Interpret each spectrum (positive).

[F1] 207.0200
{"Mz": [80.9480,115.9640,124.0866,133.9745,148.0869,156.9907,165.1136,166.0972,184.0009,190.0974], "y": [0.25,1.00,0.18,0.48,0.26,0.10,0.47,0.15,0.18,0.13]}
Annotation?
Formula: undetermined. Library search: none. Retention time: 9.2 min.

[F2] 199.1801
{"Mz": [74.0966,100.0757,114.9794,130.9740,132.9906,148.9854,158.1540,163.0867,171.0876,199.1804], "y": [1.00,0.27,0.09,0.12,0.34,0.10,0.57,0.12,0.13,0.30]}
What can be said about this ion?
Best ion formula, uncertain: C11H23N2O+. Retention time: 9.2 min.
Peak formulas, by exact mass: 199.1804 C11H23N2O+ (precursor) | 158.1540 C9H20NO+ (loss of C2H3N) | 100.0757 C5H10NO+ (loss of C6H13N) | 74.0966 C4H12N+ (loss of C7H11NO)

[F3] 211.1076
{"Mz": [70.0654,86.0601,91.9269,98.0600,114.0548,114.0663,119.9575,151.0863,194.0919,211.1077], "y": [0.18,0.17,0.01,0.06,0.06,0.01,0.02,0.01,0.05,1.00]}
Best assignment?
[M+H]+ of C10H14N2O3; a weak lead is Cyclic-Pro-hyp, O=C1C2CC(O)CN2C(=O)C2CCCN12 or something close to it. Class: Carboxylic acids and derivatives. Retention time: 9.2 min.
Peak formulas, by exact mass: 211.1077 C10H15N2O3+ (precursor) | 151.0863 C8H11N2O+ (loss of C2H4O2) | 114.0548 C5H8NO2+ (loss of C5H7NO) | 98.0600 C5H8NO+ (loss of C5H7NO2) | 86.0601 C4H8NO+ (loss of C6H7NO2) | 70.0654 C4H8N+ (loss of C6H7NO3)
Chance of each structure for C10H14N2O3 [M+H]+: Cyclic-Pro-hyp, O=C1C2CC(O)CN2C(=O)C2CCCN12, p=0.60 | not listed, p=0.40

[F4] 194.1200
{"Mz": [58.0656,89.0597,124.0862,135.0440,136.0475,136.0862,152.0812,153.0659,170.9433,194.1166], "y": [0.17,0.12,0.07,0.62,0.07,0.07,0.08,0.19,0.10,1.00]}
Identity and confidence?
Fragments with one fitting formula: 89.0597 C4H9O2+, 58.0656 C3H8N+. Formula: undetermined. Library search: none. Retention time: 9.2 min.

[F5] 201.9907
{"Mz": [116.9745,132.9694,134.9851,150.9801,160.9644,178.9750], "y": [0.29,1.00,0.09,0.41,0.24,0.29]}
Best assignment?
Likely inorganic or metal-containing ion. Retention time: 9.3 min.

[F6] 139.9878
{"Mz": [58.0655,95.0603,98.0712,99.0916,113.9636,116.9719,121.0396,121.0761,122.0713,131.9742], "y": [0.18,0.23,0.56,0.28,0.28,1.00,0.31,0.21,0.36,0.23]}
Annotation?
Formula: undetermined. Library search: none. Retention time: 9.3 min.

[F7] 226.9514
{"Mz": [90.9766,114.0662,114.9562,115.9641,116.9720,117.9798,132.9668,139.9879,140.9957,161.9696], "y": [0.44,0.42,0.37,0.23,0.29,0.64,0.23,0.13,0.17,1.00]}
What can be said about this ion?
Likely inorganic or metal-containing ion. Retention time: 9.3 min.

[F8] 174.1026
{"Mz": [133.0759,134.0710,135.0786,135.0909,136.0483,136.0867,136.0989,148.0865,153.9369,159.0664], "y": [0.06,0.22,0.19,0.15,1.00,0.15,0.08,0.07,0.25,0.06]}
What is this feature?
Best ion formula, uncertain: C10H12N3+. This spectrum alone may not be enough to confirm it. Some main peaks are unassigned, so the spectrum may be mixed. Retention time: 9.4 min.

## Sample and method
Source: Homo sapiens
Instrument: Q Exactive
Study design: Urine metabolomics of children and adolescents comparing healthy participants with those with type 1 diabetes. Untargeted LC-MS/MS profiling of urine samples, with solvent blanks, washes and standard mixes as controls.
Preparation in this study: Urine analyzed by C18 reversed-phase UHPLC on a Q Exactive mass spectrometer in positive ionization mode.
This injection: method: C18 RP-UHPLC positive mode, Q Exactive; clinical group: healthy; material: urine
Project: SEED Grants - - Urine
Accession: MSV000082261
